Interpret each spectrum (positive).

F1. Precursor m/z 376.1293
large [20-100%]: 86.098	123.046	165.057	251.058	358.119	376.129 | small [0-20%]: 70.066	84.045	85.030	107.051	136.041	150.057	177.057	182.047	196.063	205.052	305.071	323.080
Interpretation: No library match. No confident formula. Losses from the precursor: H2O to 358.119. By mass alone: 86.098 C5H12N+, 85.030 C4H5O2+, 84.045 C4H6NO+, 70.066 C4H8N+. Commonly read as 86.098 (leucine or isoleucine immonium), 84.045 (glutamate or glutamine fragment), 70.066 (proline immonium), though other structures fit. RT = 3.2 min

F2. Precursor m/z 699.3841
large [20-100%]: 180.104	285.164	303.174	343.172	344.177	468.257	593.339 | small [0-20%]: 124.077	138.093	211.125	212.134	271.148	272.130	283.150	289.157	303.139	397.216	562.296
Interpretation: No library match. No confident formula. By mass alone: 124.077 C7H10NO+. RT = 5.2 min

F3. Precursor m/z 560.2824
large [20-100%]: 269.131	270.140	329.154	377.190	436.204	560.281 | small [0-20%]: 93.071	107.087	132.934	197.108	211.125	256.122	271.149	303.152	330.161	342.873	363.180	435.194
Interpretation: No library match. No confident formula. By mass alone: 107.087 C8H11+, 93.071 C7H9+. RT = 5.2 min

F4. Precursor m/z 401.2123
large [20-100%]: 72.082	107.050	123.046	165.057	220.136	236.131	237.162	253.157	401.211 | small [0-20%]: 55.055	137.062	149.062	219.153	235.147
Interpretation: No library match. Ranked ion formulas (unconfirmed): C19H33N2O5S+, score 0.22. By mass alone: 123.046 C7H7O2+, 107.050 C7H7O+, 72.082 C4H10N+. RT = 4.3 min

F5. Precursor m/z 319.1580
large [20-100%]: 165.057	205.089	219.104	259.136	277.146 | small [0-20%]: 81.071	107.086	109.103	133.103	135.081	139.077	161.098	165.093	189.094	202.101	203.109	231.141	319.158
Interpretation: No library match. No confident formula. Losses from the precursor: C2H2O to 277.146, C2H4O2 to 259.136. By mass alone: 133.103 C10H13+, 109.103 C8H13+, 107.086 C8H11+, 81.071 C6H9+. RT = 6.0 min

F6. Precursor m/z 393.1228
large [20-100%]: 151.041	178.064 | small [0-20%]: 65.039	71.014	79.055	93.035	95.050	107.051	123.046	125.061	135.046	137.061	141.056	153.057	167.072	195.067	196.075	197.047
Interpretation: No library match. Ranked ion formulas (unconfirmed): C17H21N4O5S+, score 0.14. By mass alone: 125.061 C7H9O2+, 107.051 C7H7O+, 79.055 C6H7+, 65.039 C5H5+. RT = 4.6 min

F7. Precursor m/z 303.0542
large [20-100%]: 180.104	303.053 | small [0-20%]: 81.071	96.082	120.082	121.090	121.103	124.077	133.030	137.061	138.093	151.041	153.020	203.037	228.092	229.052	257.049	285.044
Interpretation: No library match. No confident formula. By mass alone: 96.082 C6H10N+. RT = 4.6 min

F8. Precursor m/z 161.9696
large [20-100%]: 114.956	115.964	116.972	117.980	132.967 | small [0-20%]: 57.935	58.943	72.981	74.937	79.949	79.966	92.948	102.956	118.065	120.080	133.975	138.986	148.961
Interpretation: Reads as inorganic or metal-containing ion. Estimated probability 0.80. RT = 2.3 min

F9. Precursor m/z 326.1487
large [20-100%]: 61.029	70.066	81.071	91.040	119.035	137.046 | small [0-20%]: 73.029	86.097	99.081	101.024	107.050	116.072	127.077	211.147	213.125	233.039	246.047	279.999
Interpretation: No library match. No confident formula. By mass alone: 116.072 C5H10NO2+, 101.024 C4H5O3+, 99.081 C6H11O+, 91.040 C3H7O3+, 86.097 C5H12N+, 81.071 C6H9+, 73.029 C3H5O2+, 70.066 C4H8N+, 61.029 C2H5O2+. Commonly read as 70.066 (proline immonium), though other structures fit. RT = 3.3 min

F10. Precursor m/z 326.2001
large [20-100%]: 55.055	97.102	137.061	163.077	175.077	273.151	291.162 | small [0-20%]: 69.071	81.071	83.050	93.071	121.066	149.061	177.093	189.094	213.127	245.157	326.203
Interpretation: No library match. No confident formula. Losses from the precursor: H2O + NH3 to 291.162. By mass alone: 121.066 C8H9O+, 97.102 C7H13+, 93.071 C7H9+, 83.050 C5H7O+, 81.071 C6H9+, 69.071 C5H9+, 55.055 C4H7+. RT = 5.3 min

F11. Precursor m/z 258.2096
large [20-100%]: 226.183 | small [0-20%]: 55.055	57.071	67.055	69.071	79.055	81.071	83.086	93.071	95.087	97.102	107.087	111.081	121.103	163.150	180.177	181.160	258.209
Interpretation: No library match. No confident formula. Losses from the precursor: CH4O to 226.183. By mass alone: 57.071 C4H9+, 55.055 C4H7+. RT = 6.4 min

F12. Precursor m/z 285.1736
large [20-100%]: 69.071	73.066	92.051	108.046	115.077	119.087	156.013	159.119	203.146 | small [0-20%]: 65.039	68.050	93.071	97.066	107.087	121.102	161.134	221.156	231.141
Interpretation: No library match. No confident formula. Losses from the precursor: 3 H2O to 231.141. By mass alone: 121.102 C9H13+, 108.046 C6H6NO+, 107.087 C8H11+, 97.066 C6H9O+, 93.071 C7H9+, 92.051 C6H6N+, 73.066 C4H9O+, 69.071 C5H9+, 68.050 C4H6N+, 65.039 C5H5+. RT = 4.4 min

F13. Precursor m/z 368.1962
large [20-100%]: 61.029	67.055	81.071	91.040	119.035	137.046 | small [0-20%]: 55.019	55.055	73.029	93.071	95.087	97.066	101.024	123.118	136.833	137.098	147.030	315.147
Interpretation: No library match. No confident formula. By mass alone: 123.118 C9H15+, 101.024 C4H5O3+, 95.087 C7H11+, 91.040 C3H7O3+, 81.071 C6H9+, 73.029 C3H5O2+, 67.055 C5H7+, 61.029 C2H5O2+, 55.055 C4H7+. RT = 4.8 min

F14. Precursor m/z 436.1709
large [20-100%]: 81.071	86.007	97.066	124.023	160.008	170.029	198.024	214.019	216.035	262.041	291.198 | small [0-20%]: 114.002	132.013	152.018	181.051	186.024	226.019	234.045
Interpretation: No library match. No confident formula. By mass alone: 97.066 C6H9O+, 81.071 C6H9+. RT = 4.8 min

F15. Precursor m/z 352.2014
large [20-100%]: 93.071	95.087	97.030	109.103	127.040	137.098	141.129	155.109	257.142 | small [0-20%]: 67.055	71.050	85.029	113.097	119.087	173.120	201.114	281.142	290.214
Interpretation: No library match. No confident formula. By mass alone: 119.087 C9H11+, 113.097 C7H13O+, 109.103 C8H13+, 97.030 C5H5O2+, 95.087 C7H11+, 93.071 C7H9+, 85.029 C4H5O2+, 71.050 C4H7O+, 67.055 C5H7+. RT = 4.9 min

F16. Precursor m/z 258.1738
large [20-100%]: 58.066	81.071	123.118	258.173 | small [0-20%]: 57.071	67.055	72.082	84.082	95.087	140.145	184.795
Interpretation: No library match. No confident formula. By mass alone: 84.082 C5H10N+, 81.071 C6H9+, 72.082 C4H10N+, 58.066 C3H8N+. RT = 3.2 min

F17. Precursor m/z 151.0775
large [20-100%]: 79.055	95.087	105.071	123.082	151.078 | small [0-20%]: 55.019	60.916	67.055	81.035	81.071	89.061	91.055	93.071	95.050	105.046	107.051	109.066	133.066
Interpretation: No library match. No confident formula. Losses from the precursor: H2O to 133.066, CO to 123.082, CH2O2 to 105.071. By mass alone: 123.082 C8H11O+, 107.051 C7H7O+, 105.071 C8H9+, 95.087 C7H11+, 95.050 C6H7O+, 81.071 C6H9+, 79.055 C6H7+, 67.055 C5H7+, 55.019 C3H3O+. RT = 3.7 min

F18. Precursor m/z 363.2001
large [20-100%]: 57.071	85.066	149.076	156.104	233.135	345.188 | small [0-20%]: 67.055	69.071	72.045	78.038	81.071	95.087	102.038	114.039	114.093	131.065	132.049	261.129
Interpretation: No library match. No confident formula. Losses from the precursor: H2O to 345.188. By mass alone: 114.093 C6H12NO+, 95.087 C7H11+, 85.066 C5H9O+, 81.071 C6H9+, 72.045 C3H6NO+, 69.071 C5H9+, 67.055 C5H7+, 57.071 C4H9+. RT = 5.3 min

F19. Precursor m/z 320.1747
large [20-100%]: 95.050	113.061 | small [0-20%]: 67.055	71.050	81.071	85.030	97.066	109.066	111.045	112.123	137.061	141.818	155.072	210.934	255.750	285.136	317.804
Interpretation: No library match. No confident formula. By mass alone: 113.061 C6H9O2+, 111.045 C6H7O2+, 109.066 C7H9O+, 97.066 C6H9O+, 95.050 C6H7O+, 85.030 C4H5O2+, 81.071 C6H9+, 67.055 C5H7+. RT = 4.2 min

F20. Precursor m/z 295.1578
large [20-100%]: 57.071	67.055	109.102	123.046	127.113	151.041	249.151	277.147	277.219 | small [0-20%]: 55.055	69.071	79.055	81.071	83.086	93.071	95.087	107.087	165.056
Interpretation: Ion formula probably C17H19N4O+. The call may need more than this one scan. RT = 6.2 min

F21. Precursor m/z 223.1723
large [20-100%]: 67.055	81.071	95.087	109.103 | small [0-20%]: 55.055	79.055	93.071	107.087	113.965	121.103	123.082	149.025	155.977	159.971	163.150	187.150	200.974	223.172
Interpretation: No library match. No confident formula. By mass alone: 121.103 C9H13+, 109.103 C8H13+, 107.087 C8H11+, 95.087 C7H11+, 93.071 C7H9+. RT = 6.1 min

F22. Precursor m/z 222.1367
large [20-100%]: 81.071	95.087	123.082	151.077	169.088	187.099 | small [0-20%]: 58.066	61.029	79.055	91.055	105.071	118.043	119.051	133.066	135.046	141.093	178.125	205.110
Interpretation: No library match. No confident formula. Losses from the precursor: NH3 to 205.110, H2O + NH3 to 187.099. By mass alone: 58.066 C3H8N+. RT = 3.7 min

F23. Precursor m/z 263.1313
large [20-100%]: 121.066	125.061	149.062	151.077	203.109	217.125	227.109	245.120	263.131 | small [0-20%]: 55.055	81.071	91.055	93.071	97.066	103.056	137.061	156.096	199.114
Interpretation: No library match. No confident formula. Losses from the precursor: H2O to 245.120, 2 H2O to 227.109, CH2O2 to 217.125, CH2O2 + H2O to 199.114. By mass alone: 97.066 C6H9O+, 93.071 C7H9+, 91.055 C7H7+, 81.071 C6H9+, 55.055 C4H7+. RT = 4.7 min

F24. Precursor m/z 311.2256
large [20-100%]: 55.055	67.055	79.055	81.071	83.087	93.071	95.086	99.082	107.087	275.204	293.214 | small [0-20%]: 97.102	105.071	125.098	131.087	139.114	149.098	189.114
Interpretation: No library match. No confident formula. Losses from the precursor: H2O to 293.214, 2 H2O to 275.204. By mass alone: 107.087 C8H11+, 105.071 C8H9+, 99.082 C6H11O+, 97.102 C7H13+, 95.086 C7H11+, 93.071 C7H9+, 83.087 C6H11+, 81.071 C6H9+, 79.055 C6H7+, 67.055 C5H7+, 55.055 C4H7+. RT = 6.1 min

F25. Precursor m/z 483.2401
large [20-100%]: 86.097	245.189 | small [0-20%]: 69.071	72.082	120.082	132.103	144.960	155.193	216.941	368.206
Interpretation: Ion formula probably C20H36N4NaO8+. This ion alone may not settle the call. Estimated probability 0.73. RT = 3.8 min.
Annotated peaks: m/z 69.071 C5H9+; m/z 86.097 C5H12N+

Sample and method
Species: Mus musculus
Acquired on: Q Exactive
Dataset: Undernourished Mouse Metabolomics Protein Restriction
